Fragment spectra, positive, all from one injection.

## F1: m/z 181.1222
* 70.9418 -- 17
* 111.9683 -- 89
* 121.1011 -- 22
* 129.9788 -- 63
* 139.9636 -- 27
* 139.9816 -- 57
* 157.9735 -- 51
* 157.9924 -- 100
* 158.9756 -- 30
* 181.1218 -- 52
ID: Best ion formula, uncertain: C11H17O2+. Much of the strong signal is not assigned to this ion. Retention 1.4 min.

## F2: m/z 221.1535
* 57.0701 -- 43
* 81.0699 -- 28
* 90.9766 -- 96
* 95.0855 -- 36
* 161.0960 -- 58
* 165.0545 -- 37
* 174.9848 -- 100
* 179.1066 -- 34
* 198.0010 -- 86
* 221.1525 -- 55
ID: Likely formula C14H20O2 ([M+H]+, ion C14H21O2+). Retention 1.5 min.
Chance of each structure for C14H20O2 [M+H]+: 2,6-Di-tert-butyl-1,4-benzoquinone, CC(C)(C)C1=CC(=O)C=C(C(C)(C)C)C1=O: 4%; (4-methyl-8-methylidene-2-adamantyl) acetate, C=C1C2CC3CC1C(OC(C)=O)C(C2)C3C: 4%; 2-[3]-ladderane ethanoic acid, O=C(O)CC1CCC2C(C1)C1C3CCC3C21: 4%; other: 88%
Fragment ions: m/z 57.0701 C4H9+; m/z 81.0699 C6H9+; m/z 95.0855 C7H11+; m/z 161.0960 C11H13O+; m/z 179.1066 C11H15O2+; m/z 221.1525 C14H21O2+ precursor

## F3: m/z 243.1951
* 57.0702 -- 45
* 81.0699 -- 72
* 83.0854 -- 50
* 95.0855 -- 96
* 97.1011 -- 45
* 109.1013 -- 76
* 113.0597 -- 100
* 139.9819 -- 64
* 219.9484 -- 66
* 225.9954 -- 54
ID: Likely formula C14H26O3 ([M+H]+, ion C14H27O3+). Retention 1.5 min.
Fragment ions: m/z 57.0702 C4H9+; m/z 81.0699 C6H9+; m/z 83.0854 C6H11+; m/z 95.0855 C7H11+; m/z 97.1011 C7H13+; m/z 109.1013 C8H13+; m/z 113.0597 C6H9O2+

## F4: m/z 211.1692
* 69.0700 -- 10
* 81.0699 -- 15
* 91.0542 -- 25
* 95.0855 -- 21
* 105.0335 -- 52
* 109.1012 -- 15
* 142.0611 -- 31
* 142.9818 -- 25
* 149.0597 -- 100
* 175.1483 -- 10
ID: Likely formula C13H22O2 ([M+H]+, ion C13H23O2+). Retention 1.5 min.

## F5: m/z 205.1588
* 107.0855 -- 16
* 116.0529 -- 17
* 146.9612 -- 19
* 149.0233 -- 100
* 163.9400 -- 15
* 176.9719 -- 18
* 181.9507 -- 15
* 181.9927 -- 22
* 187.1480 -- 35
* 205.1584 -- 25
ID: Best ion formula, uncertain: C14H21O+. Much of the strong signal is not assigned to this ion. Retention 1.6 min.

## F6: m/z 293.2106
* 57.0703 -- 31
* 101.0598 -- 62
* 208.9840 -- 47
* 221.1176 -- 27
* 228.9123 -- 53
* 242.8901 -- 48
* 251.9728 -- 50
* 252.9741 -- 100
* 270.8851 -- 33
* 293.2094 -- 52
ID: Low-mass fragments fit 101.0598 C5H9O2+, 57.0703 C4H9+. Retention 1.6 min.

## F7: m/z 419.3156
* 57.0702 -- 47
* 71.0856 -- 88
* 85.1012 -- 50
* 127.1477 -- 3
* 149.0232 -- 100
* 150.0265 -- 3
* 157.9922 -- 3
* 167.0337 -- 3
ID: Likely formula C26H42O4 ([M+H]+, ion C26H43O4+). Retention 1.6 min.
Chance of each structure for C26H42O4 [M+H]+: Diisononyl phthalate, CC(C)CCCCCCOC(=O)c1ccccc1C(=O)OCCCCCCC(C)C: 30%; Bis(3,5,5-trimethylhexyl) phthalate, CC(CCOC(=O)c1ccccc1C(=O)OCCC(C)CC(C)(C)C)CC(C)(C)C: 5%; bis(2,4-dimethylheptyl) benzene-1,2-dicarboxylate, CCCC(C)CC(C)COC(=O)c1ccccc1C(=O)OCC(C)CC(C)CCC: 3%; other: 62%
Fragment ions: m/z 57.0702 C4H9+; m/z 71.0856 C5H11+; m/z 85.1012 C6H13+; m/z 149.0232 C8H5O3+

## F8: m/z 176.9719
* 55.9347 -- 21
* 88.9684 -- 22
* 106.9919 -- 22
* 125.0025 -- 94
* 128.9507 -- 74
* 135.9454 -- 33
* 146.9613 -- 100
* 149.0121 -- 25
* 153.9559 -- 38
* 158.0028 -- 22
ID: Reads as inorganic or metal-containing ion. Retention 1.7 min.

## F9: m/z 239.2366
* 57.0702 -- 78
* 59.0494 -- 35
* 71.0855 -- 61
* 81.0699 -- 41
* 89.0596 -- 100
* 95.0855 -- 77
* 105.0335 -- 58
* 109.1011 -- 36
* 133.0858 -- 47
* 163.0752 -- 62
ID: Ion formula C16H31O+; adduct and structure open. Retention 1.8 min.
Fragment ions: m/z 57.0702 C4H9+; m/z 59.0494 C3H7O+; m/z 71.0855 C5H11+; m/z 81.0699 C6H9+; m/z 95.0855 C7H11+; m/z 109.1011 C8H13+

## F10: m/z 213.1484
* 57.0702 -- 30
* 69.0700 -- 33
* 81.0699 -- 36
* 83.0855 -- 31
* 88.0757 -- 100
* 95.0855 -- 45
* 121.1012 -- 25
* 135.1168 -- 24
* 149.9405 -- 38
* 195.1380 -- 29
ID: Ion formula C12H21O3+; adduct and structure open. Retention 1.8 min.
Fragment ions: m/z 57.0702 C4H9+; m/z 69.0700 C5H9+; m/z 81.0699 C6H9+; m/z 83.0855 C6H11+; m/z 95.0855 C7H11+; m/z 121.1012 C9H13+; m/z 135.1168 C10H15+; m/z 195.1380 C12H19O2+

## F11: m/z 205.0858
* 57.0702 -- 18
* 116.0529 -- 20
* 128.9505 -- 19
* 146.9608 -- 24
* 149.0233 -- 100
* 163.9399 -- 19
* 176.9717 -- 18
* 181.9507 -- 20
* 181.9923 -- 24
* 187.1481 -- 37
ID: Best ion formula, uncertain: C12H13O3+. Retention 1.8 min.

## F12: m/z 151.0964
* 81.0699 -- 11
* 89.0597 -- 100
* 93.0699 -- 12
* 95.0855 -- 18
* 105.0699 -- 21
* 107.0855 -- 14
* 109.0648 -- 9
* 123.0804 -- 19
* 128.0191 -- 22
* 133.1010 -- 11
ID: [M+H]+ of C6H14O4, probably Triethylene glycol, OCCOCCOCCO. Retention 1.8 min.

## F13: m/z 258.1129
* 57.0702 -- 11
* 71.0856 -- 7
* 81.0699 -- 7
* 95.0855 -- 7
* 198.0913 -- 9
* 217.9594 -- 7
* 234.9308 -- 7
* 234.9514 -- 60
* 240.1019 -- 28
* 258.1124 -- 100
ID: Losses from the precursor: H2O to 240.1019, C2H4O2 to 198.0913. Low-mass fragments fit 95.0855 C7H11+, 81.0699 C6H9+, 71.0856 C5H11+, 57.0702 C4H9+. Retention 1.8 min.

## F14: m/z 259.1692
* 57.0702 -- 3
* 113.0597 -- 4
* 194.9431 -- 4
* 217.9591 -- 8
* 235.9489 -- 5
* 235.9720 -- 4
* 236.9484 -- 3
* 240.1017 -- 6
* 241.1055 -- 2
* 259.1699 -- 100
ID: Best ion formula, uncertain: C17H23O2+. Retention 1.9 min.

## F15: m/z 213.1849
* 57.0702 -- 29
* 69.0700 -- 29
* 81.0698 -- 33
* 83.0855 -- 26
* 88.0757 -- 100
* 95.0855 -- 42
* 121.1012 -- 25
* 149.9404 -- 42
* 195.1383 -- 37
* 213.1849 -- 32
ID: Likely formula C13H24O2 ([M+H]+, ion C13H25O2+). Retention 1.9 min.
Fragment ions: m/z 57.0702 C4H9+; m/z 69.0700 C5H9+; m/z 81.0698 C6H9+; m/z 83.0855 C6H11+; m/z 95.0855 C7H11+; m/z 213.1849 C13H25O2+ precursor

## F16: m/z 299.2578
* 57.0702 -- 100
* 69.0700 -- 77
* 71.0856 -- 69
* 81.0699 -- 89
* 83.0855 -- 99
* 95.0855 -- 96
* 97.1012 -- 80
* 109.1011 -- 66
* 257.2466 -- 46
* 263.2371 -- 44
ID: Likely formula C18H34O3 ([M+H]+, ion C18H35O3+). Retention 1.9 min.
Chance of each structure for C18H34O3 [M+H]+: 9-Oxooctadecanoic acid, CCCCCCCCCC(=O)CCCCCCCC(=O)O: 30%; 10-Oxooctadecanoic acid, CCCCCCCCC(=O)CCCCCCCCC(=O)O: 5%; FA 18:1+1O, CCCCCCCCC1OC1CCCCCCCC(=O)O: 4%; other: 61%
Fragment ions: m/z 57.0702 C4H9+; m/z 69.0700 C5H9+; m/z 71.0856 C5H11+; m/z 81.0699 C6H9+; m/z 83.0855 C6H11+; m/z 95.0855 C7H11+; m/z 97.1012 C7H13+; m/z 109.1011 C8H13+; m/z 257.2466 C16H33O2+; m/z 263.2371 C18H31O+

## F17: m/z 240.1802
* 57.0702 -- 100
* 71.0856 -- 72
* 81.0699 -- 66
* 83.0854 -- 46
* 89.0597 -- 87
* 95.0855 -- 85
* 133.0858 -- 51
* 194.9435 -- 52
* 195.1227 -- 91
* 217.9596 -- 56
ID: Likely formula C10H22O5 ([M+NH4]+, ion C10H26NO5+). A better scan would help confirm this. Retention 1.9 min.
Chance of each structure for C10H22O5 [M+NH4]+: 3,6,9,12-Tetraoxatetradecan-1-ol, CCOCCOCCOCCOCCO: 26%; other: 74%
Fragment ions: m/z 57.0702 C4H9+; m/z 71.0856 C5H11+; m/z 81.0699 C6H9+; m/z 83.0854 C6H11+; m/z 89.0597 C4H9O2+; m/z 95.0855 C7H11+; m/z 195.1227 C8H19O5+

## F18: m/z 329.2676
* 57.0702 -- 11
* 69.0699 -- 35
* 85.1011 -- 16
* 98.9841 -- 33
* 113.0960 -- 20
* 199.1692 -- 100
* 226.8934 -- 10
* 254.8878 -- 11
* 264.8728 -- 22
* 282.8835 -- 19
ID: Low-mass fragments fit 113.0960 C7H13O+, 85.1011 C6H13+, 69.0699 C5H9+, 57.0702 C4H9+. Retention 1.9 min.

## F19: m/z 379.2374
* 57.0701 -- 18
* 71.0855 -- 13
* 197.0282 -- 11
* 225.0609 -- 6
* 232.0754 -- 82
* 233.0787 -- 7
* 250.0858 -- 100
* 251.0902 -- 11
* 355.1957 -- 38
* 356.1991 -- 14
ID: Best ion formula, uncertain: C24H31N2O2+. Another ion of the same compound would help confirm this. Much of the strong signal is not assigned to this ion. Retention 2.1 min.

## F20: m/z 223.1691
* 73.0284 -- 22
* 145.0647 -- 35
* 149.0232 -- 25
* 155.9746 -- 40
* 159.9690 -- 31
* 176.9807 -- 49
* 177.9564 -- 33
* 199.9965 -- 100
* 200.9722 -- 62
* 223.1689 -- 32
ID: Likely formula C14H22O2 ([M+H]+, ion C14H23O2+). Much of the strong signal is not assigned to this ion. Retention 2.2 min.

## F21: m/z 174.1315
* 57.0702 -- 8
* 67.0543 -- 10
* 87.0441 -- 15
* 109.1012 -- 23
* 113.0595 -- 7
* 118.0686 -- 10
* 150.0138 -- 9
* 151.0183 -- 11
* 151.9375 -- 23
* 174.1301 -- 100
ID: Losses from the precursor: C4H8 to 118.0686. Low-mass fragments fit 57.0702 C4H9+. Retention 2.2 min.

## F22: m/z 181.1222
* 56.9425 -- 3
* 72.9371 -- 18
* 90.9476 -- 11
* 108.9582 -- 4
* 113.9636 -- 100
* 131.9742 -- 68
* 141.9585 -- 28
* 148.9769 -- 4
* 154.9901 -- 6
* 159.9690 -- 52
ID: Best ion formula, uncertain: C11H17O2+. The call may need more than this one scan. Much of the strong signal is not assigned to this ion. Retention 2.2 min.

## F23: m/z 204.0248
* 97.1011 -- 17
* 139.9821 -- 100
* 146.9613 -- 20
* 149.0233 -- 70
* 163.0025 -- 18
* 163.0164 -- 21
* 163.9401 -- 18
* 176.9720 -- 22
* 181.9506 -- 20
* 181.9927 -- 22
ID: Not annotated. Retention 2.2 min.

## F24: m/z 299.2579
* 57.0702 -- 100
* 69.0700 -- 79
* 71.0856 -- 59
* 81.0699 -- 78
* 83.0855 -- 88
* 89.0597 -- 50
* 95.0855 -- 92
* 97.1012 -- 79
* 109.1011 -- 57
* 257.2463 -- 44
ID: Likely formula C18H34O3 ([M+H]+, ion C18H35O3+). Retention 2.3 min.
Chance of each structure for C18H34O3 [M+H]+: 9-Oxooctadecanoic acid, CCCCCCCCCC(=O)CCCCCCCC(=O)O: 30%; 10-Oxooctadecanoic acid, CCCCCCCCC(=O)CCCCCCCCC(=O)O: 5%; FA 18:1+1O, CCCCCCCCC1OC1CCCCCCCC(=O)O: 4%; other: 61%
Fragment ions: m/z 57.0702 C4H9+; m/z 69.0700 C5H9+; m/z 71.0856 C5H11+; m/z 81.0699 C6H9+; m/z 83.0855 C6H11+; m/z 95.0855 C7H11+; m/z 97.1012 C7H13+; m/z 109.1011 C8H13+

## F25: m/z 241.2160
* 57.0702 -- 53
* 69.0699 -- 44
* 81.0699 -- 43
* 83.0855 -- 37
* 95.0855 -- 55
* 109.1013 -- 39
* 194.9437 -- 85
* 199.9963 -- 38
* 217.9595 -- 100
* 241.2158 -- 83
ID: Ion formula C15H29O2+; adduct and structure open. Retention 2.3 min.
Fragment ions: m/z 57.0702 C4H9+; m/z 69.0699 C5H9+; m/z 81.0699 C6H9+; m/z 83.0855 C6H11+; m/z 95.0855 C7H11+; m/z 109.1013 C8H13+; m/z 241.2158 C15H29O2+ precursor

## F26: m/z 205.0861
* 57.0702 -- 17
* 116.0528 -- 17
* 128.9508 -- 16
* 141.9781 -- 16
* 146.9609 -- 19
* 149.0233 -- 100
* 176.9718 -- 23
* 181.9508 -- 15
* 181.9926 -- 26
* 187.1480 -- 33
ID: Ion formula C12H13O3+; adduct and structure open. A better scan would help confirm this. Retention 2.3 min.

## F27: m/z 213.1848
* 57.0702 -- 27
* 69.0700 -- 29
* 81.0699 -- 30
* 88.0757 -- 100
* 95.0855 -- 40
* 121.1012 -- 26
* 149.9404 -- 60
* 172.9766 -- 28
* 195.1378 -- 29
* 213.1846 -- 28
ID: Likely formula C13H24O2 ([M+H]+, ion C13H25O2+). Retention 2.3 min.

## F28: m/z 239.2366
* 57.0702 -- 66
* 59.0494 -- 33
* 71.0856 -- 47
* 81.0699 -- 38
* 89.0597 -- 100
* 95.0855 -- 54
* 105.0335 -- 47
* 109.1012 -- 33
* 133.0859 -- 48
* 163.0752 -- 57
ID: Ion formula C16H31O+; adduct and structure open. Retention 2.4 min.
Fragment ions: m/z 57.0702 C4H9+; m/z 59.0494 C3H7O+; m/z 71.0856 C5H11+; m/z 81.0699 C6H9+; m/z 95.0855 C7H11+; m/z 109.1012 C8H13+

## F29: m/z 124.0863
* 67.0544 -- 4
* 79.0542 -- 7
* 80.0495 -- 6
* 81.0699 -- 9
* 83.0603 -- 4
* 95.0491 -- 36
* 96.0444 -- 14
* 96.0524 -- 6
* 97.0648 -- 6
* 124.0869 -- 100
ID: Likely formula C6H9N3 ([M+H]+, ion C6H10N3+). Retention 2.4 min.

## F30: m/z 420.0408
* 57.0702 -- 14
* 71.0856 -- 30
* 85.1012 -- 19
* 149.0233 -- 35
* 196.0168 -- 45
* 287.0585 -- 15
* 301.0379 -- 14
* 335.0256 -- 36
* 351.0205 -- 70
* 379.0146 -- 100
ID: Low-mass fragments fit 85.1012 C6H13+, 71.0856 C5H11+, 57.0702 C4H9+. Retention 2.5 min.

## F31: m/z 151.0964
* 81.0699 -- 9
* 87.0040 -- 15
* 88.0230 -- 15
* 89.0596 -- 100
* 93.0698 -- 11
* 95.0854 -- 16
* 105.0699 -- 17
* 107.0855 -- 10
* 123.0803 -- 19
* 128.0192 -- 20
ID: Likely formula C6H14O4 ([M+H]+, ion C6H15O4+). Retention 2.5 min.

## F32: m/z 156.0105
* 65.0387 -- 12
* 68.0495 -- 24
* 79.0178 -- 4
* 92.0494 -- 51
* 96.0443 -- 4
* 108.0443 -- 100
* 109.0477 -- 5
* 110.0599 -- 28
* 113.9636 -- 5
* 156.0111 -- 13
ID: Low-mass fragments fit 108.0443 C6H6NO+, 92.0494 C6H6N+, 68.0495 C4H6N+, 65.0387 C5H5+. Retention 2.6 min.

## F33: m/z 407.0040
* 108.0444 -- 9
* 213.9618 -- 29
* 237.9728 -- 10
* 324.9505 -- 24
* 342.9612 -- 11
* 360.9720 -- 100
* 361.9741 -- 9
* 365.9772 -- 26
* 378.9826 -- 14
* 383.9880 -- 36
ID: Reads as inorganic or metal-containing ion. Retention 2.6 min.

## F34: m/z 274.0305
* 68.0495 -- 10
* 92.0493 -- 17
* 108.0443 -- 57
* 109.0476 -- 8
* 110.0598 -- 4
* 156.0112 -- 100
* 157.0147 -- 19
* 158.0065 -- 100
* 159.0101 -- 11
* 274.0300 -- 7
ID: Low-mass fragments fit 108.0443 C6H6NO+, 92.0493 C6H6N+, 68.0495 C4H6N+. Retention 2.6 min.

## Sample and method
Instrument: Q Exactive
Preparation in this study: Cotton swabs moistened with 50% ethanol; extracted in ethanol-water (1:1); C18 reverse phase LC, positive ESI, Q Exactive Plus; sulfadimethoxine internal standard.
Method: C18 positive ESI Q Exactive Plus
Run type: standard
Dataset: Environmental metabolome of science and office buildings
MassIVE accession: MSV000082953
